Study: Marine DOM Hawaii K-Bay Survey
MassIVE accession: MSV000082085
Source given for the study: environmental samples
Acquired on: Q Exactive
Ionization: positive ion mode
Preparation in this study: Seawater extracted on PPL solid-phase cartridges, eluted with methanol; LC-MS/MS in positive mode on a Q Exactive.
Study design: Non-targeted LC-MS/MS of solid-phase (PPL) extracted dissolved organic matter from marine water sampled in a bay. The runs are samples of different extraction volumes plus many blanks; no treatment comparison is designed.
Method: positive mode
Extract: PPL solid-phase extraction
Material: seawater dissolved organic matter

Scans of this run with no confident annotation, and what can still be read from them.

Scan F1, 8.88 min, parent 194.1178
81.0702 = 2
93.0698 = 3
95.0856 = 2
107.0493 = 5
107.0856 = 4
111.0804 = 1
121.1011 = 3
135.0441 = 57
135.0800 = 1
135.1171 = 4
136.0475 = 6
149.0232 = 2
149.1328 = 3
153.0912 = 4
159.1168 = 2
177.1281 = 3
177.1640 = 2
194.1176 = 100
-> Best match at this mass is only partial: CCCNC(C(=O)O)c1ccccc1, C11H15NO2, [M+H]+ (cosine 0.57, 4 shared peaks). By mass alone: 135.1171 C10H15+, 121.1011 C9H13+, 107.0856 C8H11+, 93.0698 C7H9+.

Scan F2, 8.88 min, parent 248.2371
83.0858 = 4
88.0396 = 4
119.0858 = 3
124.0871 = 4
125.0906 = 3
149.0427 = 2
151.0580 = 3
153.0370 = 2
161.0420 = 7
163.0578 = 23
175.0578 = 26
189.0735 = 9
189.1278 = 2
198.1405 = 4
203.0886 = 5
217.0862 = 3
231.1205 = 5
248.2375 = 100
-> By mass alone: 119.0858 C9H11+, 83.0858 C6H11+.

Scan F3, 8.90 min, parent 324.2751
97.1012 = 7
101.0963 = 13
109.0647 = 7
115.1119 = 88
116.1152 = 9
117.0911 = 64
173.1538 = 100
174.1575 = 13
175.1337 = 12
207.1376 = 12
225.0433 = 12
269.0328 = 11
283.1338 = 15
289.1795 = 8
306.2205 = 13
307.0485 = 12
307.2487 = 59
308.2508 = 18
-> By mass alone: 97.1012 C7H13+.

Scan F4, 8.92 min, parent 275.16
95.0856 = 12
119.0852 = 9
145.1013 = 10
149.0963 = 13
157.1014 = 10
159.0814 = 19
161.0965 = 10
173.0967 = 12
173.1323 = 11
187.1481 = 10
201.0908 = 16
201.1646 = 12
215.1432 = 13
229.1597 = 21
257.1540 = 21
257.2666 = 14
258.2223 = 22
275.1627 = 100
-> By mass alone: 157.1014 C12H13+, 145.1013 C11H13+, 95.0856 C7H11+.

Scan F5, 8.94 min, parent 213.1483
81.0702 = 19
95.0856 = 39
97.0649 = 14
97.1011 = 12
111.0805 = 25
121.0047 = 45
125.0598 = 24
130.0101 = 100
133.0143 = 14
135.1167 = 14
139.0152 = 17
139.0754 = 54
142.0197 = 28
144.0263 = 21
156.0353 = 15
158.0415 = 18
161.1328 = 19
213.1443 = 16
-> By mass alone: 161.1328 C12H17+, 135.1167 C10H15+, 97.1011 C7H13+, 95.0856 C7H11+, 81.0702 C6H9+.

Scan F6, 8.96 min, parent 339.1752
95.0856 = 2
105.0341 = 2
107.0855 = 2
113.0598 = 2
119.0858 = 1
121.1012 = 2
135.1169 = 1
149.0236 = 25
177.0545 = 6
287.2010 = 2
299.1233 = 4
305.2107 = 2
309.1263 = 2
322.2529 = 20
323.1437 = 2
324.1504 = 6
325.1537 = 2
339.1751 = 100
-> By mass alone: 135.1169 C10H15+, 121.1012 C9H13+, 119.0858 C9H11+, 107.0855 C8H11+, 95.0856 C7H11+.

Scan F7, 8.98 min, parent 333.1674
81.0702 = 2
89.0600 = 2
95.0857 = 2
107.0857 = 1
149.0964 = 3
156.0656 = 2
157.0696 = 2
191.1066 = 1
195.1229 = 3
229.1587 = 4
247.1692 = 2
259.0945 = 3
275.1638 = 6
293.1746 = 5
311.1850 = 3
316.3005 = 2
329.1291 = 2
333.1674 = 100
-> By mass alone: 107.0857 C8H11+, 95.0857 C7H11+, 89.0600 C4H9O2+, 81.0702 C6H9+. Often a marker: 89.0600 (polyethylene glycol unit); isomers are possible.

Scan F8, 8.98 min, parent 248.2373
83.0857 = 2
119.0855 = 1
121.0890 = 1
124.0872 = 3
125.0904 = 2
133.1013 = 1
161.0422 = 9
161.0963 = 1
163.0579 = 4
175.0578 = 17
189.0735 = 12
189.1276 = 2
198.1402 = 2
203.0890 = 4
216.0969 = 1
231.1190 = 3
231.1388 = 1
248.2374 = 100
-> By mass alone: 133.1013 C10H13+, 119.0855 C9H11+, 83.0857 C6H11+.

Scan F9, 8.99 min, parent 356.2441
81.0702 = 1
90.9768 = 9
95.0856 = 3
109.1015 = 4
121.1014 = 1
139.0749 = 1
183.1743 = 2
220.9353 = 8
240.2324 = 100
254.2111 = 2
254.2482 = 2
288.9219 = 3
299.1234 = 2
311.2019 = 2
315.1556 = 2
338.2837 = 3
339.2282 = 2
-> Unknown.

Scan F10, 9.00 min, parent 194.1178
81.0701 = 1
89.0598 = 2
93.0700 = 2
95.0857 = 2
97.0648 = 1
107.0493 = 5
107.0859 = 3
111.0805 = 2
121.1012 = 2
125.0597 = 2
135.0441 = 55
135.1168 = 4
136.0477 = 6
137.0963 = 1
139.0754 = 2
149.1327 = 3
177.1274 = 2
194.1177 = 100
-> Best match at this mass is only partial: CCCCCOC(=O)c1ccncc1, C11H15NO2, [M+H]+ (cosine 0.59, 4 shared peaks). By mass alone: 135.1168 C10H15+, 107.0859 C8H11+.

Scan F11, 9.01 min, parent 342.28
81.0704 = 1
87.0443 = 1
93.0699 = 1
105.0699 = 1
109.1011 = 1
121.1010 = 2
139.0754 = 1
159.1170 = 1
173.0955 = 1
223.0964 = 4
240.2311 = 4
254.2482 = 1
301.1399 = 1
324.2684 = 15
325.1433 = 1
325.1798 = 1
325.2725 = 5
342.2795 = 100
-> By mass alone: 159.1170 C12H15+, 121.1010 C9H13+, 109.1011 C8H13+, 105.0699 C8H9+, 93.0699 C7H9+, 87.0443 C4H7O2+, 81.0704 C6H9+.

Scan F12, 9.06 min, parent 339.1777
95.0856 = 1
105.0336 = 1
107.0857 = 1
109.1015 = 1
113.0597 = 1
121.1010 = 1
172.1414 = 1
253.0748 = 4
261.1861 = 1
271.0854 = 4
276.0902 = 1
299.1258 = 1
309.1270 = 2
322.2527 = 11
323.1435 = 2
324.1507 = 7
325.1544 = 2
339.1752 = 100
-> By mass alone: 109.1015 C8H13+, 107.0857 C8H11+, 95.0856 C7H11+.

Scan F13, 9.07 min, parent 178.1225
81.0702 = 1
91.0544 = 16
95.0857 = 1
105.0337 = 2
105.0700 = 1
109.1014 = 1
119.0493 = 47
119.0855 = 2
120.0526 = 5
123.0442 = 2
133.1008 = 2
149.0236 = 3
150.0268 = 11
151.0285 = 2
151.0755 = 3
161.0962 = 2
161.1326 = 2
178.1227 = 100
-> By mass alone: 91.0544 C7H7+. Often a marker: 91.0544 (benzyl or tropylium); isomers are possible.

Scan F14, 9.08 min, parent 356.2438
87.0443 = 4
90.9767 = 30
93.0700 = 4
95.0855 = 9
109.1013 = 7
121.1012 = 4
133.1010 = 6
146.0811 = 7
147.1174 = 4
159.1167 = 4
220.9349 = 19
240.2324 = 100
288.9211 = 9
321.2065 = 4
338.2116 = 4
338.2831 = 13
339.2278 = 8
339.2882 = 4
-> By mass alone: 146.0811 C6H12NO3+, 109.1013 C8H13+, 95.0855 C7H11+.

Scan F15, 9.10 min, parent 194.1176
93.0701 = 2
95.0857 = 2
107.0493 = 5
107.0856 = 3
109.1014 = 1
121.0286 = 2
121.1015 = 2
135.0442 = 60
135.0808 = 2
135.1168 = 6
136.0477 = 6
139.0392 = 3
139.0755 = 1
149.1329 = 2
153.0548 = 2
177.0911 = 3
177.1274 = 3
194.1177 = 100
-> By mass alone: 135.1168 C10H15+, 107.0856 C8H11+.

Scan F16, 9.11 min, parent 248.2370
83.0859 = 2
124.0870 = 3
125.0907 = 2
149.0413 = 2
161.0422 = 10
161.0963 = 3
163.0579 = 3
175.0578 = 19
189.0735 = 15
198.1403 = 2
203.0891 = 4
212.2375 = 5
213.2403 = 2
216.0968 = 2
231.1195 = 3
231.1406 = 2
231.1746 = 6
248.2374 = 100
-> By mass alone: 83.0859 C6H11+.

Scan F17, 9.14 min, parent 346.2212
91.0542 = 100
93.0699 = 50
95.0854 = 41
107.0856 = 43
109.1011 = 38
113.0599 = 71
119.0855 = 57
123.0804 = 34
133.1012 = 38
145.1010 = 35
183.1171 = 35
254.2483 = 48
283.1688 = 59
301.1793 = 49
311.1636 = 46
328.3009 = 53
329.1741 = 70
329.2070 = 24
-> By mass alone: 133.1012 C10H13+, 119.0855 C9H11+, 109.1011 C8H13+, 107.0856 C8H11+, 95.0854 C7H11+, 93.0699 C7H9+, 91.0542 C7H7+. Often a marker: 91.0542 (benzyl or tropylium); isomers are possible.

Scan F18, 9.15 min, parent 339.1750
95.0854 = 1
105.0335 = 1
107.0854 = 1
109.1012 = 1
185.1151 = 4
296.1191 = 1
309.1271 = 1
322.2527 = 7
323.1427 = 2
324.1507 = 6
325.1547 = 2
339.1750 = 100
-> By mass alone: 109.1012 C8H13+, 107.0854 C8H11+.

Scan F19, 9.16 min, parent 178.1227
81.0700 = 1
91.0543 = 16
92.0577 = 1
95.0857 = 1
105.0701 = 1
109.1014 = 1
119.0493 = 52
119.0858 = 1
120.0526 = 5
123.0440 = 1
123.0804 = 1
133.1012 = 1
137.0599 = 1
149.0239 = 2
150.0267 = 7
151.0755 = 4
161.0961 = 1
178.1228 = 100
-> By mass alone: 91.0543 C7H7+. Often a marker: 91.0543 (benzyl or tropylium); isomers are possible.

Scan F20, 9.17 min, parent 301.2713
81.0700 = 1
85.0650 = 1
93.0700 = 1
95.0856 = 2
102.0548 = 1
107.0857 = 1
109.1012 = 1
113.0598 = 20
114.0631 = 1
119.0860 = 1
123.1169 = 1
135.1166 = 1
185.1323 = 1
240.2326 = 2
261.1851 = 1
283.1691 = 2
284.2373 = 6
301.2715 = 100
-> By mass alone: 95.0856 C7H11+, 93.0700 C7H9+, 81.0700 C6H9+.

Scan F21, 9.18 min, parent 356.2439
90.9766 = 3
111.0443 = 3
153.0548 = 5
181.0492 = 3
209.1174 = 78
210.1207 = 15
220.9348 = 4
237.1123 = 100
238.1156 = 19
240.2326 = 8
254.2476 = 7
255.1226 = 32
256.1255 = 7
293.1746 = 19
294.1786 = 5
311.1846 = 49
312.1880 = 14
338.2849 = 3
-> Unknown.

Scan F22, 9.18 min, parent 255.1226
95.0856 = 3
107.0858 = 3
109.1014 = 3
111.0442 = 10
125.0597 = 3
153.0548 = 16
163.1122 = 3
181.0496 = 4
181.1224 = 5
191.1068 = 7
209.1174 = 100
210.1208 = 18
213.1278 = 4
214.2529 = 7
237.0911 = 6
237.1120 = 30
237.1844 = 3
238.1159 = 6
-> No confident match or formula.

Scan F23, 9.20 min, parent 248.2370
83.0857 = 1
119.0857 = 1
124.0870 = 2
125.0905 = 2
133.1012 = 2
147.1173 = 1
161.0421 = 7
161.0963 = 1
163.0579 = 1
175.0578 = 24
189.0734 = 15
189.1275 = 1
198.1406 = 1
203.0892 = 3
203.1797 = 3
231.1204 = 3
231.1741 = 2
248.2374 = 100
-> By mass alone: 147.1173 C11H15+, 133.1012 C10H13+, 119.0857 C9H11+, 83.0857 C6H11+.

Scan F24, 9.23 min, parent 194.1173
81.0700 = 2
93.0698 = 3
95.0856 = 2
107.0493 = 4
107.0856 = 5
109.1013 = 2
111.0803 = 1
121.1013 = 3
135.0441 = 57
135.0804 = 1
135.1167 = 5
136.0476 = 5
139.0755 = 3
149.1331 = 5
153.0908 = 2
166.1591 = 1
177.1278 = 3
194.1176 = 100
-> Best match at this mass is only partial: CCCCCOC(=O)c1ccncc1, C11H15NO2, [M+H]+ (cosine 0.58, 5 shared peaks). By mass alone: 135.1167 C10H15+, 107.0856 C8H11+, 93.0698 C7H9+.

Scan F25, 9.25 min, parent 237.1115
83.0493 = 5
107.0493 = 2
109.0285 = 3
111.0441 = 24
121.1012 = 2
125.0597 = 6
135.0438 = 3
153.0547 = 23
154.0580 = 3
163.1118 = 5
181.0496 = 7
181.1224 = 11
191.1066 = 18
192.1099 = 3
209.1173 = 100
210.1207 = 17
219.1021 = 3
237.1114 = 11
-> No confident match or formula.
